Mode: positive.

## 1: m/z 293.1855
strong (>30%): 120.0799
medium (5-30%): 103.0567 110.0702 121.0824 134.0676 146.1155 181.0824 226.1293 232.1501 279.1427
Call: C16H25N2O3+; most likely C16H24N2O3 as [M+H]+. No structure assigned. Much of the strong signal is not assigned to this ion. Observed at 4.5 min.

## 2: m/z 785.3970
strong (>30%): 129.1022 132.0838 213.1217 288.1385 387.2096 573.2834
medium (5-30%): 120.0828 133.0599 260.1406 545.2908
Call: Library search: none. No confident formula. Observed at 4.5 min.

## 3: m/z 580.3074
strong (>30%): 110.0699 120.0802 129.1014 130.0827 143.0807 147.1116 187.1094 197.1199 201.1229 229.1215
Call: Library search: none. No confident formula. Fragments with one fitting formula: 147.1116 C6H15N2O2+, 120.0802 C8H10N+. Commonly read as 120.0802 (phenylalanine immonium), though other structures fit. Observed at 4.5 min.

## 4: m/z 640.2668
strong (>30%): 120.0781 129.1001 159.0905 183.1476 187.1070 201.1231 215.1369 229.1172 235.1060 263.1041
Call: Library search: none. No confident formula. Fragments with one fitting formula: 159.0905 C10H11N2+. Commonly read as 159.0905 (tryptophan immonium), though other structures fit. Observed at 4.4 min.

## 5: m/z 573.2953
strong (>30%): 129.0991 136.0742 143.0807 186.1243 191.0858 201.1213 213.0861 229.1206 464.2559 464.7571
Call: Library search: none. No confident formula. Observed at 4.5 min.

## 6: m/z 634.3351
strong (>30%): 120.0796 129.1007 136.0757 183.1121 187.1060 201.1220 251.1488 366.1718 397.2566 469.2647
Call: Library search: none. No confident formula. Fragments with one fitting formula: 136.0757 C8H10NO+. Commonly read as 136.0757 (tyrosine immonium), though other structures fit. Observed at 4.4 min.

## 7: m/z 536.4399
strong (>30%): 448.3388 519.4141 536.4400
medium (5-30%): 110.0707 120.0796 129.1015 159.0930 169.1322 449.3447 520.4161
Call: Best ion formula, uncertain: C31H58N3O4+. Observed at 4.5 min.
Annotated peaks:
m/z 110.0707 C5H8N3+
m/z 120.0796 C8H10N+
m/z 169.1322 C9H17N2O+
m/z 448.3388 C27H46NO4+ (C4H12N2 lost)
m/z 519.4141 C31H55N2O4+ (NH3 lost)
m/z 536.4400 precursor

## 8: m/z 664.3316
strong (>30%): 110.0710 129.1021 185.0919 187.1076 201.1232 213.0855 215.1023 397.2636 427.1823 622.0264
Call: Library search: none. No confident formula. Observed at 4.5 min.

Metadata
Species: Mus musculus
MS platform: maXis
Preparation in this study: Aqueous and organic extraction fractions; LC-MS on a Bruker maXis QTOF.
This injection: extract: aqueous
Dataset: Mouse dataset
Accession: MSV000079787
